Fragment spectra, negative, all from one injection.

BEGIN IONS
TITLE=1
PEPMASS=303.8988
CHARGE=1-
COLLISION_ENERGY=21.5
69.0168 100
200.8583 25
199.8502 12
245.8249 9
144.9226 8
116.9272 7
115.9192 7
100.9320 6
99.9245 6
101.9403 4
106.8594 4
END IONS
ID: Likely inorganic or metal-containing ion. This scan alone may not settle the call. (p = 0.78). tR 17.2 min.

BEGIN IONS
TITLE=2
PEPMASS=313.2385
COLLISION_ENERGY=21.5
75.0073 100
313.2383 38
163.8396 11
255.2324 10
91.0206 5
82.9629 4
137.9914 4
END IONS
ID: Ion C18H33O4-, likely [M-H]- of C18H34O4; structure open. tR 17.2 min.

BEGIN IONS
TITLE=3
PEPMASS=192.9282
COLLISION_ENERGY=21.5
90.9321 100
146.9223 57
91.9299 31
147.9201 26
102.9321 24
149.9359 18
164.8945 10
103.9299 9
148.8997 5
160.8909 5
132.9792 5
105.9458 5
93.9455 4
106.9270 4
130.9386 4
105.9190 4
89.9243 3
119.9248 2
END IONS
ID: Likely inorganic or metal-containing ion. (p = 0.80). tR 17.2 min.

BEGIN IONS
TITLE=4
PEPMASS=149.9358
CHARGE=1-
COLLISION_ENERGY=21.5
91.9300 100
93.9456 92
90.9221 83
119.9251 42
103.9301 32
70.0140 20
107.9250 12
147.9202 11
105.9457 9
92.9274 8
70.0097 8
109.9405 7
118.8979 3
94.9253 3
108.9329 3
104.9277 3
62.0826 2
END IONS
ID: Likely inorganic or metal-containing ion. (p = 0.80). tR 17.2 min.

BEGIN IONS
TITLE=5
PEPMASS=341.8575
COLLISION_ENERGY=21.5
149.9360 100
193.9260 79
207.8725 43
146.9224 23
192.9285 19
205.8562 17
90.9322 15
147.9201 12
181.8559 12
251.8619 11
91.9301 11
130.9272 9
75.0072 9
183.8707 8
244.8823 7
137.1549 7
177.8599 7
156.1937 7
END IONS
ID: Likely inorganic or metal-containing ion. (p = 0.80). tR 17.2 min.

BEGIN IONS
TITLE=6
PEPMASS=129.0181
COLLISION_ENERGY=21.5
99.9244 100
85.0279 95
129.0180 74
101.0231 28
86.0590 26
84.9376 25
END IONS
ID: Likely inorganic or metal-containing ion. This scan alone may not settle the call. (p = 0.78) The spectrum may be mixed. tR 17.2 min.

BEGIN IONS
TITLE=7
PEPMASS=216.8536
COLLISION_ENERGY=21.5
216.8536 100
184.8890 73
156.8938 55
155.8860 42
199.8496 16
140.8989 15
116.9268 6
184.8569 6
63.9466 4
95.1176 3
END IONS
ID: Likely inorganic or metal-containing ion. (p = 0.80) The spectrum may be mixed. tR 17.2 min.

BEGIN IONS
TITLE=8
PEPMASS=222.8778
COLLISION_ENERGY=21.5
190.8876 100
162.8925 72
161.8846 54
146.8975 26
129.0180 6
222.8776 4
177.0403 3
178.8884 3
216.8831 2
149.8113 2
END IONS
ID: Likely inorganic or metal-containing ion. (p = 0.80). tR 17.3 min.

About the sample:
Source: Solanum lycopersicum
Instrument: Thermo Q Exactive Plus Orbitrap
Study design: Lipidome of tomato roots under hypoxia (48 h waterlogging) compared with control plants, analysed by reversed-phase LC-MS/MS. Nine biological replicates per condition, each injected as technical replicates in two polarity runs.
Material: roots
Strain: Moneymaker
Extract: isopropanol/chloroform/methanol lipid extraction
Method: C30 reversed phase, negative mode
Treatment: hypoxia (48 h waterlogging)
Title: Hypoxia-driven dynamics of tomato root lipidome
